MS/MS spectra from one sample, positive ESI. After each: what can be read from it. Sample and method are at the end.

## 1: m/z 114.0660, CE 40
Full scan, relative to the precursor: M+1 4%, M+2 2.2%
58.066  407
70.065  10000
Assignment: Likely formula C4H7N3O ([M+H]+, ion C4H8N3O+). Observed at 402 s.

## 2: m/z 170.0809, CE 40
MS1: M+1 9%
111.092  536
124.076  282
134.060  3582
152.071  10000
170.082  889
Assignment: Likely pyridoxine, Cc1ncc(CO)c(CO)c1O or a close isomer (C8H11NO3, [M+H]+). Observed at 398 s.
Possible structures for C8H11NO3 [M+H]+ (probability): pyridoxine, Cc1ncc(CO)c(CO)c1O (0.46) | none of these (0.54)
Peaks: 170.082: precursor | 152.071: C8H10NO2+ (H2O lost) | 134.060: C8H8NO+ (2 H2O lost)

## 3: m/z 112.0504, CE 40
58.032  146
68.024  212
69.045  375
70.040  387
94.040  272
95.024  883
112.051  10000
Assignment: [M+H]+ of C4H5N3O, probably Cytosine, N=c1ccnc(O)[nH]1. Observed at 409 s.
Possible structures for C4H5N3O [M+H]+ (probability): Cytosine, N=c1ccnc(O)[nH]1 (0.71) | none of these (0.29)
Peaks: 112.051: precursor | 95.024: C4H3N2O+ (NH3 lost) | 94.040: C4H4N3+ (H2O lost) | 69.045: C3H5N2+ (HNCO lost)

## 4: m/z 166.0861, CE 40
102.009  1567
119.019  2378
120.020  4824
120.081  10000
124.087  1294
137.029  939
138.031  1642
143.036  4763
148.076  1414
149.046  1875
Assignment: Losses from the precursor: CH2O2 to 120.081. Small ions: 124.087 C6H10N3+, 120.081 C8H10N+. The spectrum may be mixed. Observed at 395 s.

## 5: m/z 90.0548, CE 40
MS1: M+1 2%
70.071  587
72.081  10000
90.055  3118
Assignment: The ion is C3H8NO2+. This scan alone may not settle the call. Some main peaks are unassigned, so the spectrum may be mixed. Observed at 388 s.

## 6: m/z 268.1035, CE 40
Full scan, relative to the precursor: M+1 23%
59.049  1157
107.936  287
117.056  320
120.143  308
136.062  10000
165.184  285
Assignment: Ion formula probably C10H14N5O4+. Observed at 393 s.
Possible structures for C10H13N5O4 [M+H]+ (probability): 2-(hydroxymethyl)-5-(2-imino-1H-purin-9-yl)oxolane-3,4-diol, N=c1nc2c(c[nH]1)ncn2C1OC(CO)C(O)C1O (0.09) | Adenosine, Nc1ncnc2c1ncn2C1OC(CO)C(O)C1O (0.05) | none of these (0.86)
Peaks: 136.062: C5H6N5+ (C5H8O4 lost) | 59.049: C3H7O+

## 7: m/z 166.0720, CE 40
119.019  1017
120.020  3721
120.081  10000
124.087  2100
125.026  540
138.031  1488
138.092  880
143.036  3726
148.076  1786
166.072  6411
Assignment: Small ions: 120.081 C8H10N+. The spectrum may be mixed. Observed at 408 s.

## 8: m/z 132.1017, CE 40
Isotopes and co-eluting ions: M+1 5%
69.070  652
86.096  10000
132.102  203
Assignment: [M+H]+ of C6H13NO2; a weak lead is Isoleucine, CCC(C)C(N)C(=O)O or something close to it. Observed at 387 s.
Possible structures for C6H13NO2 [M+H]+ (probability): Isoleucine, CCC(C)C(N)C(=O)O (0.32) | Leucine, CC(C)CC(N)C(=O)O (0.09) | Norleucine, CCCCC(N)C(=O)O (0.03) | none of these (0.56)
Peaks: 132.102: precursor | 86.096: C5H12N+ (CH2O2 lost) | 69.070: C5H9+ (CH5NO2 lost)

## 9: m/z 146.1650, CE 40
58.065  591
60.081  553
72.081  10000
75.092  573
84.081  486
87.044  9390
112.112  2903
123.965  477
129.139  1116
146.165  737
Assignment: spermidine, NCCCCNCCCN; C7H19N3, [M+H]+. No standard was run. Some main peaks are unassigned, so the spectrum may be mixed. The spectrum may be mixed. Observed at 377 s.

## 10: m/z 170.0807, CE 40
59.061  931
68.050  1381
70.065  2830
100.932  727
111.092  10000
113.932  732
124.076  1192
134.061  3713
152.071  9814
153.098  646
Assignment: The ion is C8H12NO3+. The spectrum may be mixed. Observed at 387 s.
Peaks: 152.071: C8H10NO2+ (H2O lost) | 134.061: C8H8NO+ (2 H2O lost) | 124.076: C7H10NO+ (CH2O2 lost) | 70.065: C4H8N+ (C4H4O3 lost) | 68.050: C4H6N+ (C4H6O3 lost)

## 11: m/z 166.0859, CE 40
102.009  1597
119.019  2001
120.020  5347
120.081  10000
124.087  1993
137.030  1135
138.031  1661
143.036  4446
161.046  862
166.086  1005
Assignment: [M+H]+ of C9H11NO2; a weak lead is Phenylalanine, NC(Cc1ccccc1)C(=O)O or something close to it. The spectrum may be mixed. Observed at 383 s.
Possible structures for C9H11NO2 [M+H]+ (probability): Phenylalanine, NC(Cc1ccccc1)C(=O)O (0.41) | phenyl-Alanine, CC(Nc1ccccc1)C(=O)O (0.04) | none of these (0.55)
Peaks: 166.086: precursor | 120.081: C8H10N+ (CH2O2 lost) | 120.020: C7H4O2+•

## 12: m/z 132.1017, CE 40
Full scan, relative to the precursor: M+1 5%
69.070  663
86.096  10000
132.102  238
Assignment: [M+H]+ of C6H13NO2; a weak lead is Isoleucine, CCC(C)C(N)C(=O)O or something close to it. Observed at 410 s.
Possible structures for C6H13NO2 [M+H]+ (probability): Isoleucine, CCC(C)C(N)C(=O)O (0.32) | Leucine, CC(C)CC(N)C(=O)O (0.09) | Norleucine, CCCCC(N)C(=O)O (0.03) | none of these (0.56)
Peaks: 132.102: precursor | 86.096: C5H12N+ (CH2O2 lost) | 69.070: C5H9+ (CH5NO2 lost)

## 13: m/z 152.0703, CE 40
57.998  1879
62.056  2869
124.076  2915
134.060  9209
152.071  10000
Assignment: The ion is C8H10NO2+. The spectrum may be mixed. Observed at 397 s.
Possible structures for C8H11NO3 [M+H-H2O]+ (probability): pyridoxine, Cc1ncc(CO)c(CO)c1O (0.30) | none of these (0.70)
Peaks: 152.071: precursor | 134.060: C8H8NO+ (H2O lost) | 124.076: C7H10NO+ (CO lost)

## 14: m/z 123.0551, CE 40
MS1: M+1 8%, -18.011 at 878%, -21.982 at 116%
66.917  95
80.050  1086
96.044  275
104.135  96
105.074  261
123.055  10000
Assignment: [M+H]+ of C6H6N2O; a weak lead is Nicotinamide, NC(=O)c1cccnc1 or something close to it. Observed at 390 s.
Possible structures for C6H6N2O [M+H]+ (probability): Nicotinamide, NC(=O)c1cccnc1 (0.45) | Isonicotinamide, NC(=O)c1ccncc1 (0.03) | none of these (0.52)
Peaks: 123.055: precursor | 96.044: C5H6NO+ (HCN lost) | 80.050: C5H6N+ (HNCO lost)

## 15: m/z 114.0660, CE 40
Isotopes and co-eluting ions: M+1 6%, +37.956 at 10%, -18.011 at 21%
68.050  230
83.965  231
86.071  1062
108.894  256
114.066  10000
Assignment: Likely formula C4H7N3O ([M+H]+, ion C4H8N3O+). Observed at 378 s.
Possible structures for C4H7N3O [M+H]+ (probability): Creatinine, CN1CC(=O)NC1=N (0.27) | none of these (0.73)
Peaks: 114.066: precursor | 86.071: C3H8N3+ (CO lost)

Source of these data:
Source: Mus musculus
Instrument: Thermo Q Exactive Plus Orbitrap
Preparation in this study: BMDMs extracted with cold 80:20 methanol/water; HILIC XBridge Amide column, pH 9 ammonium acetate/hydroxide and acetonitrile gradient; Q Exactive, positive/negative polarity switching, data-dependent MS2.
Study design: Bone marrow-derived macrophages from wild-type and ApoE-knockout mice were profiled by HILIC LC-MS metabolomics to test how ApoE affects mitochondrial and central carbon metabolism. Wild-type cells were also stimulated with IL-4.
Material: bone marrow-derived macrophages
Dose: 20 ng/mL
Time: 16 hours
Genotype: wild type
Treatment: IL-4
Title: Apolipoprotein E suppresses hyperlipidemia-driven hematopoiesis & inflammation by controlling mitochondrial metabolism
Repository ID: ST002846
